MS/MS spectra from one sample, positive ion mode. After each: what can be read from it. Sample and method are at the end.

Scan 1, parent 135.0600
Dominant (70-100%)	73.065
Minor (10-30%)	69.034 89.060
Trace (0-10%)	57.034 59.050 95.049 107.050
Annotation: Small ions: 73.065 C4H9O+, 59.050 C3H7O+, 57.034 C3H5O+. No confident formula. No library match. RT 404 s.

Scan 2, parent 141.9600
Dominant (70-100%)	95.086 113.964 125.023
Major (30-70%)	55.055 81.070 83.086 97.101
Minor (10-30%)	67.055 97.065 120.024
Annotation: No confident formula. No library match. RT 404 s.

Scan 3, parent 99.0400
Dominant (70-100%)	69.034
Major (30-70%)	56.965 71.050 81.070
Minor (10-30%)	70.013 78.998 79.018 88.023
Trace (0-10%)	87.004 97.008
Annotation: No confident formula. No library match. RT 404 s.

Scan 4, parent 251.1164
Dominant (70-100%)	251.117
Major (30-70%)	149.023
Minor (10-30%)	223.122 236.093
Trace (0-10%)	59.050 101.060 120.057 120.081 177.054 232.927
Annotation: Mass differences fit CO to 223.122. Small ions: 120.081 C8H10N+, 101.060 C5H9O2+, 59.050 C3H7O+. No confident formula. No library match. RT 405 s.

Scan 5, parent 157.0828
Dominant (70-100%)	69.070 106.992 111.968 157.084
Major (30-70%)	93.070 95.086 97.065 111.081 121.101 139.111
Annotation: Ion formula probably C6H14NaO3+. Another ion of the same compound would help confirm this. Some main peaks are unassigned, so the spectrum may be mixed. RT 406 s.

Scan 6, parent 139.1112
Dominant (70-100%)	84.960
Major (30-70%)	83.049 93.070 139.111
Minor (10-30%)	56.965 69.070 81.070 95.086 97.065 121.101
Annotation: Mass differences fit H2O to 121.101, C3H6 to 97.065, C2H6O to 93.070, C4H8 to 83.049. Fragments: 121.101 C9H13+, 97.065 C6H9O+, 93.070 C7H9+, 83.049 C5H7O+, 81.070 C6H9+, 69.070 C5H9+. Composition C9H15O+; not identified further. Estimated probability 1.00. RT 406 s.
Chance of each structure for C9H14O [M+H]+: Trans,cis-2,6-Nonadienal, CCC=CCCC=CC=O, p=0.14; 7-methyloct-6-en-1-yn-3-ol, C#CC(O)CCC=C(C)C, p=0.05; CC(C)C1C=CC(=O)CC1, p=0.05; not listed, p=0.76

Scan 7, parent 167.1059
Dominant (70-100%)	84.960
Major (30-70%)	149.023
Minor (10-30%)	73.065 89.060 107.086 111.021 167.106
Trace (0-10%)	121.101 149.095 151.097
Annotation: Mass differences fit C2H4O2 to 107.086, C6H6 to 89.060. Fragments: 149.095 C10H13O+, 121.101 C9H13+, 107.086 C8H11+, 73.065 C4H9O+. C10H15O2+; most likely C10H14O2 as [M+H]+. No structure assigned. Some main peaks are unassigned, so the spectrum may be mixed. RT 409 s.

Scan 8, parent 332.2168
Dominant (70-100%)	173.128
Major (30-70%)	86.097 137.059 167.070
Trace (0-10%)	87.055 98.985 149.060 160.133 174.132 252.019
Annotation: C15H30N3O5+; most likely C15H29N3O5 as [M+H]+. No structure assigned. Estimated probability 0.84. RT 410 s.
Chance of each structure for C15H29N3O5 [M+H]+: Thr-Val-Leu, CC(C)CC(NC(=O)C(NC(=O)C(N)C(C)O)C(C)C)C(=O)O, p=0.16; Thr-Val-Ile, CCC(C)C(NC(=O)C(NC(=O)C(N)C(C)O)C(C)C)C(=O)O, p=0.09; not listed, p=0.75

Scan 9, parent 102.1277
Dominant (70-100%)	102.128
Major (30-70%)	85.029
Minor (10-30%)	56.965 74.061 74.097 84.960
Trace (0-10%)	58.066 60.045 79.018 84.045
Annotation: Mass differences fit C2H4 to 74.097. Main product ions: 74.097 C4H12N+, 58.066 C3H8N+. C6H16N+; most likely C6H15N as [M+H]+. No structure assigned. RT 410 s.

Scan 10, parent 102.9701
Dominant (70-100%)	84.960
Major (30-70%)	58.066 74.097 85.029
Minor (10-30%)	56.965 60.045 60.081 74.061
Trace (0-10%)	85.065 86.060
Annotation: Mass differences fit H2O to 84.960, CH2O2 to 56.965. No confident formula. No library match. RT 412 s.

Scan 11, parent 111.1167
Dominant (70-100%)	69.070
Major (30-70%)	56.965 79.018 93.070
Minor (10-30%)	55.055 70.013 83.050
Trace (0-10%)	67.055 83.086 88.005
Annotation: Mass differences fit C3H6 to 69.070, C4H8 to 55.055. Composition C8H15+; not identified further. A better scan would help confirm this. RT 412 s.

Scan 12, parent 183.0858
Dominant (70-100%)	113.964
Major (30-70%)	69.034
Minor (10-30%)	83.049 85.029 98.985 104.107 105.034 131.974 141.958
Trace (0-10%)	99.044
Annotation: Fragment formulas: 99.044 C5H7O2+, 85.029 C4H5O2+, 83.049 C5H7O+, 69.034 C4H5O+. Composition C6H15O6+; not identified further. Some main peaks are unassigned, so the spectrum may be mixed. RT 414 s.

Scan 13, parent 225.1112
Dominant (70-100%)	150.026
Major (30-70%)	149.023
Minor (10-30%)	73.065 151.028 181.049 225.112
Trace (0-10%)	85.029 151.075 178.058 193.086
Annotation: Ion formula probably C12H17O4+. Another ion of the same compound would help confirm this. Some main peaks are unassigned, so the spectrum may be mixed. RT 414 s.

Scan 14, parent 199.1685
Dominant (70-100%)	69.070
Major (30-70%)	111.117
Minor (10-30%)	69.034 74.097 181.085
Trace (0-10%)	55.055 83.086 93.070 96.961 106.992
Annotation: Peaks explained: 111.117 C8H15+, 69.070 C5H9+, 69.034 C4H5O+. C12H23O2+; most likely C12H22O2 as [M+H]+. No structure assigned. Estimated probability 0.88. RT 416 s.

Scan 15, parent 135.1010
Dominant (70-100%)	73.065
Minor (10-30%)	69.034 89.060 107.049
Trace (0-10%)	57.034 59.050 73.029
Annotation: Mass differences fit C2H6O to 89.060. Peaks explained: 89.060 C4H9O2+, 73.065 C4H9O+, 73.029 C3H5O2+, 69.034 C4H5O+, 59.050 C3H7O+, 57.034 C3H5O+. [M+H]+ of C6H14O3, probably 2-(2-Ethoxyethoxy)ethanol, CCOCCOCCO. Likely class: Organooxygen compounds. Estimated probability 0.77. RT 417 s.
Chance of each structure for C6H14O3 [M+H]+: 2-(2-Ethoxyethoxy)ethanol, CCOCCOCCO, p=0.77; not listed, p=0.23

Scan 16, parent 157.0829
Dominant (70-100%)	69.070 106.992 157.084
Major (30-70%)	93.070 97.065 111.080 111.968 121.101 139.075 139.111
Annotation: Ion formula probably C6H14NaO3+. Another ion of the same compound would help confirm this. Some main peaks are unassigned, so the spectrum may be mixed. RT 417 s.

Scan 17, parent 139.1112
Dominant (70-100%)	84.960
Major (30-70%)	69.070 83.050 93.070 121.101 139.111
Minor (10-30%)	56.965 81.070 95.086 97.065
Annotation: Mass differences fit H2O to 121.101, C3H6 to 97.065, C2H6O to 93.070, C4H8 to 83.050. Assigned ions: 93.070 C7H9+, 83.050 C5H7O+. Composition C9H15O+; not identified further. Estimated probability 1.00. RT 417 s.
Chance of each structure for C9H14O [M+H]+: Trans,cis-2,6-Nonadienal, CCC=CCCC=CC=O, p=0.14; 7-methyloct-6-en-1-yn-3-ol, C#CC(O)CCC=C(C)C, p=0.05; CC(C)C1C=CC(=O)CC1, p=0.05; not listed, p=0.76

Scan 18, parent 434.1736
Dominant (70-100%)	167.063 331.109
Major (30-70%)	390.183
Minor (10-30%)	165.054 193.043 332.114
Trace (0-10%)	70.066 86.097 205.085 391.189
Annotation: Small ions: 86.097 C5H12N+, 70.066 C4H8N+. No confident formula. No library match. RT 419 s.

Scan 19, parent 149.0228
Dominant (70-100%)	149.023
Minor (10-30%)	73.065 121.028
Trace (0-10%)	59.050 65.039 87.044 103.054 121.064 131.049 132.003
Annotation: Mass differences fit CO to 121.028. Composition C8H5O3+; not identified further. A better scan would help confirm this. RT 422 s.

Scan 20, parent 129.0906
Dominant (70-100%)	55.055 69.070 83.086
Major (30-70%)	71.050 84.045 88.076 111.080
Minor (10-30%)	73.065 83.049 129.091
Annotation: Mass differences fit H2O to 111.080, CH2O2 to 83.086, C2H6O to 83.049, C2H4O2 to 69.070. Small ions: 111.080 C7H11O+, 88.076 C4H10NO+, 84.045 C4H6NO+, 83.086 C6H11+, 83.049 C5H7O+, 71.050 C4H7O+, 69.070 C5H9+, 55.055 C4H7+. Commonly read as 84.045 (glutamate or glutamine fragment), though other structures fit. No confident formula. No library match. RT 422 s.

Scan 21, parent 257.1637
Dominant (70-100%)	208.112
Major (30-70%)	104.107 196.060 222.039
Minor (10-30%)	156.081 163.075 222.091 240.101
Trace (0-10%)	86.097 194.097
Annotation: C16H21N2O+; most likely C16H20N2O as [M+H]+. No structure assigned. A better scan would help confirm this. Estimated probability 0.92. RT 423 s.
Chance of each structure for C16H20N2O [M+H]+: Chanoclavine-I, CNC1Cc2c[nH]c3cccc(c23)C1C=C(C)CO, p=0.30; Fumigaclavine B, CC1CN(C)C2Cc3c[nH]c4cccc(c34)C2C1O, p=0.22; Paliclavine, C=C(C)C(O)C1c2cccc3[nH]cc(c23)CC1NC, p=0.09; not listed, p=0.39

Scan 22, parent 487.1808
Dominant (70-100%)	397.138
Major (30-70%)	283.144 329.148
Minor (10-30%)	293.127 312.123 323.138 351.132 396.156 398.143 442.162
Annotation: Mass differences fit CH3NO to 442.162. Ion formula probably C23H27N4O8+. Estimated probability 0.56. RT 424 s.
Chance of each structure for C23H26N4O8 [M+H]+: COc1ccc2cc1Oc1cccc(c1)CC(C(=O)O)NC(=O)C(C(O)C(N)=O)NC(=O)C(N)C2, p=0.31; COc1ccc2cc1Oc1ccc(cc1)CC(C(=O)O)NC(=O)C(C(O)C(N)=O)NC(=O)C(N)C2, p=0.18; not listed, p=0.51

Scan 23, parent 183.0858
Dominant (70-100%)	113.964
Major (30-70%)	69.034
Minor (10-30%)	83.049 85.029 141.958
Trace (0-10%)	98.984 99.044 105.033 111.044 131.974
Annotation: Composition C6H15O6+; not identified further. Some main peaks are unassigned, so the spectrum may be mixed. RT 424 s.

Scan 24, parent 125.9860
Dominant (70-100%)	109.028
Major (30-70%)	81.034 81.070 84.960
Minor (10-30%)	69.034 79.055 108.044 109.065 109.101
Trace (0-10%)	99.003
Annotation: No confident formula. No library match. RT 425 s.

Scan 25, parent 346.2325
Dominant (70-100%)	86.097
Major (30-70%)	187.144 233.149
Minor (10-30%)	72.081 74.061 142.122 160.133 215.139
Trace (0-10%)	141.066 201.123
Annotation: Fragments: 187.144 C9H19N2O2+, 86.097 C5H12N+. Tentatively Thr-Leu-Ile, CCC(C)C(NC(=O)C(CC(C)C)NC(=O)C(N)C(C)O)C(=O)O or a related isomer (C16H31N3O5, [M+H]+). Likely class: Polypeptides. Estimated probability 0.52. RT 425 s.
Chance of each structure for C16H31N3O5 [M+H]+: Thr-Ile-Ile, CCC(C)C(NC(=O)C(NC(=O)C(N)C(C)O)C(C)CC)C(=O)O, p=0.13; Thr-Ile-Leu, CCC(C)C(NC(=O)C(N)C(C)O)C(=O)NC(CC(C)C)C(=O)O, p=0.07; Thr-Leu-Ile, CCC(C)C(NC(=O)C(CC(C)C)NC(=O)C(N)C(C)O)C(=O)O, p=0.05; not listed, p=0.75

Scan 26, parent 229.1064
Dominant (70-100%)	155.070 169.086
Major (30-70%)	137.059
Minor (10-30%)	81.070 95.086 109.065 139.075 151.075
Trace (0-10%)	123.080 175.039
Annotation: Mass differences fit C2H4O2 to 169.086. Candidate ion formulas, none certain: C11H17O5+ (score 0.86, explains 79%). The first would be C11H16O5 as [M+H]+. Assuming C11H17O5+: fragment formulas: 169.086 C9H13O3+, 155.070 C8H11O3+. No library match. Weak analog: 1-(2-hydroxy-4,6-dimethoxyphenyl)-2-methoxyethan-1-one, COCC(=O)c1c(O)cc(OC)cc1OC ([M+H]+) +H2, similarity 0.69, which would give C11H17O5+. RT 425 s.

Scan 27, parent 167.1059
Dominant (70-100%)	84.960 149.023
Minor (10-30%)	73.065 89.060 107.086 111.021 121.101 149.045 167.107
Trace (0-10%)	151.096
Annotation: Mass differences fit CH2O2 to 121.101, C2H4O2 to 107.086, C6H6 to 89.060. Fragment formulas: 121.101 C9H13+, 107.086 C8H11+, 73.065 C4H9O+. C10H15O2+; most likely C10H14O2 as [M+H]+. No structure assigned. Some main peaks are unassigned, so the spectrum may be mixed. RT 425 s.

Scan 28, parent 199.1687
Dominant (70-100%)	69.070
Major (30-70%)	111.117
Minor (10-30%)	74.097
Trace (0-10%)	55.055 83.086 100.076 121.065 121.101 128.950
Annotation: C12H23O2+; most likely C12H22O2 as [M+H]+. No structure assigned. Estimated probability 0.89. RT 427 s.

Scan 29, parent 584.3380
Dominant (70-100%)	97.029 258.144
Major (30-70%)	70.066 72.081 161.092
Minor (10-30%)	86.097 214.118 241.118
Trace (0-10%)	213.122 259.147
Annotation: C26H46N7O8+; most likely C26H45N7O8 as [M+H]+. No structure assigned. Likely class: Polypeptides. A better scan would help confirm this. Estimated probability 0.86. RT 427 s.

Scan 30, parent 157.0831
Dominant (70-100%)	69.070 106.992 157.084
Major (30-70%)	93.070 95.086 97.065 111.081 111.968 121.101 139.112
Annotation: Ion formula probably C6H14NaO3+. Another ion of the same compound would help confirm this. Some main peaks are unassigned, so the spectrum may be mixed. RT 428 s.

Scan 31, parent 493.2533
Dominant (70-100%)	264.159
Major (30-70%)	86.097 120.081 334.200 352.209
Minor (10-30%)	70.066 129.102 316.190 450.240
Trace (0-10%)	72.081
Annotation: Small ions: 129.102 C6H13N2O+, 120.081 C8H10N+, 86.097 C5H12N+, 72.081 C4H10N+, 70.066 C4H8N+. Commonly read as 120.081 (phenylalanine immonium), 86.097 (leucine or isoleucine immonium), 70.066 (proline immonium), though other structures fit. Candidate ion formulas, none certain: C25H37N2O8+ (score 0.15, explains 76%). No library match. RT 429 s.

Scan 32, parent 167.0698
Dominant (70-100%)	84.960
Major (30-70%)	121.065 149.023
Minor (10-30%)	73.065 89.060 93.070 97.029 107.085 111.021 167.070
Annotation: Mass differences fit CH2O2 to 121.065, C2H2O3 to 93.070. Fragment formulas: 121.065 C8H9O+, 97.029 C5H5O2+, 93.070 C7H9+. C9H11O3+; most likely C9H10O3 as [M+H]+. No structure assigned. Some main peaks are unassigned, so the spectrum may be mixed. RT 431 s.

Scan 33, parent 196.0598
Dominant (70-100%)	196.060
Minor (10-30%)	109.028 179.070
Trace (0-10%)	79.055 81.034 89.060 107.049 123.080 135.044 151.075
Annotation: Composition C9H10NO4+; not identified further. A better scan would help confirm this. Estimated probability 0.95. RT 433 s.

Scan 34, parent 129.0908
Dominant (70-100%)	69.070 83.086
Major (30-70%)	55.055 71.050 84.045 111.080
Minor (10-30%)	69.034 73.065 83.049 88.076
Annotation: Mass differences fit H2O to 111.080, CH2O2 to 83.086, C2H6O to 83.049, C2H4O2 to 69.070. Small ions: 111.080 C7H11O+, 88.076 C4H10NO+, 84.045 C4H6NO+, 83.086 C6H11+, 73.065 C4H9O+, 71.050 C4H7O+, 69.070 C5H9+, 55.055 C4H7+. Commonly read as 84.045 (glutamate or glutamine fragment), though other structures fit. No confident formula. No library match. RT 433 s.

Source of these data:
Organisms in the study include: Bacteria, Fungi
Mass spectrometer: Q Exactive Plus
Setting: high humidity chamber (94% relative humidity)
Material: building material coupon swab
Study: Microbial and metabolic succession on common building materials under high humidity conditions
